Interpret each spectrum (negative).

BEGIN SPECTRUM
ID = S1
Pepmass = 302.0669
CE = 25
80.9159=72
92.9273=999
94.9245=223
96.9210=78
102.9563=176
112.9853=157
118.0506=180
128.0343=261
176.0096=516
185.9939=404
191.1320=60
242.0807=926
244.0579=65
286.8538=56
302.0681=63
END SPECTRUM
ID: Ion formula probably C9H17ClNO8-. Another ion of the same compound would help confirm this. Retention time: 50 s.

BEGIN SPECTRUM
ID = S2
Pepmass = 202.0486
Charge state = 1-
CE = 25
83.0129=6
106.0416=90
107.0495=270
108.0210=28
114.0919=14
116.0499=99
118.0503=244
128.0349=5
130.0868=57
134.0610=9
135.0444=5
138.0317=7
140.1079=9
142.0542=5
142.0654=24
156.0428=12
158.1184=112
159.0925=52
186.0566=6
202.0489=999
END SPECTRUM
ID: No confident match or formula. Retention time: 53 s.

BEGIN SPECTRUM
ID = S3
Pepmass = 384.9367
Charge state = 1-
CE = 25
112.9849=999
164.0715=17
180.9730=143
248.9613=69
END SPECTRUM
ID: Probably not a sample metabolite as such: salt cluster ion, C6O6F9Na2-. Retention time: 52 s.

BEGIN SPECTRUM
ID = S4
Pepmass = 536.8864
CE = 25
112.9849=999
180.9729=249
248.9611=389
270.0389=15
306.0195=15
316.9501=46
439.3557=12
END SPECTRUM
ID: Likely inorganic or metal-containing ion. Retention time: 54 s.

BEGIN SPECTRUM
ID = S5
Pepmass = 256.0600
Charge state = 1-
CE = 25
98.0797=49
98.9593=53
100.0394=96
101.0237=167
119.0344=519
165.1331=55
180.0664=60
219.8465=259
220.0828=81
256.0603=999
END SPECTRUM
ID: Ion formula C8H15ClNO6-; adduct and structure open. A better scan would help confirm this. Retention time: 49 s.

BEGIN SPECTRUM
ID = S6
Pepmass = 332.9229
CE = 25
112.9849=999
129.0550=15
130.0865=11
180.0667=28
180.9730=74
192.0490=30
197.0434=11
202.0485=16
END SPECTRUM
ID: Likely inorganic or metal-containing ion. Retention time: 52 s.

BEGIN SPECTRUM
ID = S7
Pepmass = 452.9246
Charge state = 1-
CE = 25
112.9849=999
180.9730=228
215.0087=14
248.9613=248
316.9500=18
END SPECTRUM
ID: Likely inorganic or metal-containing ion. Retention time: 52 s.

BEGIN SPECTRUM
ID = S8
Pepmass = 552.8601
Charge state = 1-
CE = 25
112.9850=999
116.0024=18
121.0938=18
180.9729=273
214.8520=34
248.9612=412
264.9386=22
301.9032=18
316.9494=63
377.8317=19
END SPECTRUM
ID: Likely inorganic or metal-containing ion. Retention time: 54 s.

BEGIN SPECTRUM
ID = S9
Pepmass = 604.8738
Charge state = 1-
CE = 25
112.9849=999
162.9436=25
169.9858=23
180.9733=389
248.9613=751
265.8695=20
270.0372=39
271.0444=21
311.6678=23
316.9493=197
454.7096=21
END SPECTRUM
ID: Likely inorganic or metal-containing ion. Retention time: 53 s.

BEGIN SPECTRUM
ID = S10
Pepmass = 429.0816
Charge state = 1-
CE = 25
93.0338=227
157.0116=20
243.0819=46 [C18H11O-]
271.0775=634 [C19H11O2-]
272.0853=935 [C19H12O2-•]
365.1203=11
429.0817=999 [precursor]
END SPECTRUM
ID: [M-H]- of C25H18O5S; a weak lead is O=C1C=CC(=C(c2ccc(O)cc2)c2ccccc2S(=O)(=O)Oc2ccccc2)C=C1 or something close to it. Retention time: 54 s.
Candidates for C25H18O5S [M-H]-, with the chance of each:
- O=C1C=CC(=C(c2ccc(O)cc2)c2ccccc2S(=O)(=O)Oc2ccccc2)C=C1 (0.42)
- O=S1(=O)OC(c2ccc(O)cc2)(c2ccc(O)cc2)c2cccc(-c3ccccc3)c21 (in silico) (0.03)
- O=S(=O)(O)c1ccc2c(c1)C(c1ccc(O)cc1)(c1ccc(O)cc1)c1ccccc1-2 (in silico) (0.03)
- something else (0.52)

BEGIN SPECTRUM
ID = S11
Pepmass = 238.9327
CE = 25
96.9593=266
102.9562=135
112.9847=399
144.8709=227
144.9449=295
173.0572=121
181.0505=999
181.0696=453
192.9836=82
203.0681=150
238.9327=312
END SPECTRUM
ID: Likely inorganic or metal-containing ion. Retention time: 48 s.

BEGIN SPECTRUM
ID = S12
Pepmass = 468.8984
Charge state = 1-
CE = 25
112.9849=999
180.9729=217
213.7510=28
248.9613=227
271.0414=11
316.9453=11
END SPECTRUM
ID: Probably not a sample metabolite as such: salt cluster ion, C7H3O10F6Na3K-. Retention time: 53 s.

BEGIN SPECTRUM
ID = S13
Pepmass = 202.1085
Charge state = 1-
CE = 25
83.0130=7
106.0418=56 [C7H6O-•]
107.0495=162
108.0212=15
114.0920=20 [C6H12NO- loss of C3H4O3]
116.0499=273
118.0503=438 [C4H8NO3- loss of C5H8O]
130.0869=78 [C6H12NO2- loss of C3H4O2]
140.1073=10
142.0657=63
158.1184=154 [C8H16NO2- loss of CO2]
159.0925=143
184.0984=9
186.0567=15
202.1086=999 [precursor]
END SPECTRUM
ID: Ion C9H16NO4-, likely [M-H]- of C9H17NO4; structure open. The spectrum may be mixed. Retention time: 55 s.

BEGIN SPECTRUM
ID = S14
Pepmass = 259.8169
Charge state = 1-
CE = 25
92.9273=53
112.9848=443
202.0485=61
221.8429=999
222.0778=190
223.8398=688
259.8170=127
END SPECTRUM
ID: Likely inorganic or metal-containing ion. Retention time: 48 s.

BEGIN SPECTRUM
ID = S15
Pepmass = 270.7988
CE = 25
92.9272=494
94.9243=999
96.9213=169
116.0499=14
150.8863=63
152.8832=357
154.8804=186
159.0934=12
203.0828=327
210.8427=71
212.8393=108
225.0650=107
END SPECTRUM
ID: Likely inorganic or metal-containing ion. Retention time: 49 s.

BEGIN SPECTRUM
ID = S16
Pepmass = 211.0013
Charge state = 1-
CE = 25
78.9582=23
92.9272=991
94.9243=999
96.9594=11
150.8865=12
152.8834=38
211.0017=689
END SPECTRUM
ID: Likely inorganic or metal-containing ion. The spectrum may be mixed. Retention time: 49 s.

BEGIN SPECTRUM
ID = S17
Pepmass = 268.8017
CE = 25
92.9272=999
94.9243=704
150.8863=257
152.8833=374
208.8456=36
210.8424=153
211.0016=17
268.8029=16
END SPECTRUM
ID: Likely inorganic or metal-containing ion. Retention time: 49 s.

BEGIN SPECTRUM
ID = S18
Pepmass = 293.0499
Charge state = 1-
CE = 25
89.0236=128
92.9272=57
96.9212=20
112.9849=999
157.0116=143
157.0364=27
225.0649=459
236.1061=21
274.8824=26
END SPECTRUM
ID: Likely inorganic or metal-containing ion. A better scan would help confirm this. Retention time: 51 s.

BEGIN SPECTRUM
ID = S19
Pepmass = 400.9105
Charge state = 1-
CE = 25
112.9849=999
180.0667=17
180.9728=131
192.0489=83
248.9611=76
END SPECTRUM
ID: Probably not a sample metabolite as such: salt cluster ion, C6O6F9NaK-. Retention time: 52 s.

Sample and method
Species: Homo sapiens
Instrument: ABI Sciex 6600 TripleTOF
Material: Cultured cells
Strain: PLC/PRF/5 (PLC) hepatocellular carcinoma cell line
Genotype: circLARP2 knockout
This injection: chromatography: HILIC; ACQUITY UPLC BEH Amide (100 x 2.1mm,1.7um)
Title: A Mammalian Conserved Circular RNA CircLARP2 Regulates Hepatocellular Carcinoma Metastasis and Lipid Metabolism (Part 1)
